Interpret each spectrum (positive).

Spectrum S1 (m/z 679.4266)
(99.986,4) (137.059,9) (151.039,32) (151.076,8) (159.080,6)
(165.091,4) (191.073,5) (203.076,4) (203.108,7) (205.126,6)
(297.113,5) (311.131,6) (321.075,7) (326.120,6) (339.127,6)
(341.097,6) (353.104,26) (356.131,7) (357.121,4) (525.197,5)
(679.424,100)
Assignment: Low-mass fragments fit 165.091 C10H13O2+, 151.076 C9H11O2+. No formula scored well. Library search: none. It comes off at 4.6 min.

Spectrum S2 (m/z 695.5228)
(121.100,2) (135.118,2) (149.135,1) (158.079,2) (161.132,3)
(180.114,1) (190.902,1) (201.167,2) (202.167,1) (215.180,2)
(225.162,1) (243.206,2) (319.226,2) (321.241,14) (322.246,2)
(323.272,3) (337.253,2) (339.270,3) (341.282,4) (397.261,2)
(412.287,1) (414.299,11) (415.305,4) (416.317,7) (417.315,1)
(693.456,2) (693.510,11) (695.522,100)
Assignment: Best ion formula, uncertain: C42H72NaO6+. Class: Steroids and steroid derivatives. This scan alone may not settle the call. It comes off at 8.2 min.
Annotated peaks: m/z 695.522 C42H72NaO6+ precursor; m/z 341.282 C22H38NaO+; m/z 337.253 C24H33O+; m/z 323.272 C24H35+; m/z 321.241 C18H34NaO3+; m/z 319.226 C20H31O3+; m/z 215.180 C16H23+; m/z 180.114 C11H16O2+•; m/z 161.132 C12H17+

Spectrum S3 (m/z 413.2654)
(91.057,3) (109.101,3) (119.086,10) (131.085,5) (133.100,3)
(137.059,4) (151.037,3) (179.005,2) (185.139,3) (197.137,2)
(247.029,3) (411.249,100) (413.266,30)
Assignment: Ion formula C24H38NaO4+; adduct and structure open. This scan alone may not settle the call. It comes off at 4.0 min.

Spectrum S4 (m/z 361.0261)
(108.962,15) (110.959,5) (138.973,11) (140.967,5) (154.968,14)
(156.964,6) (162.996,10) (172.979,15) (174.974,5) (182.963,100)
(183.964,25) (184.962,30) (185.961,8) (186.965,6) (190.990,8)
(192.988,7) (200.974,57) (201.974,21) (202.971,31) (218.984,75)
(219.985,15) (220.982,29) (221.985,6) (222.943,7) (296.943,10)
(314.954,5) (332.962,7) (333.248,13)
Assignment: Likely inorganic or metal-containing ion. It comes off at 0.2 min.

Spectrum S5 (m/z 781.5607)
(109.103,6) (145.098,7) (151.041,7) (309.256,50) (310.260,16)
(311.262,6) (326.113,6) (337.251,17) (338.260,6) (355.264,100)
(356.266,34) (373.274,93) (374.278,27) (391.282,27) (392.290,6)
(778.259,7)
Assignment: Ion formula C48H77O8+; adduct and structure open. This scan alone may not settle the call. It comes off at 4.0 min.
Annotated peaks: m/z 373.274 C24H37O3+; m/z 355.264 C24H35O2+
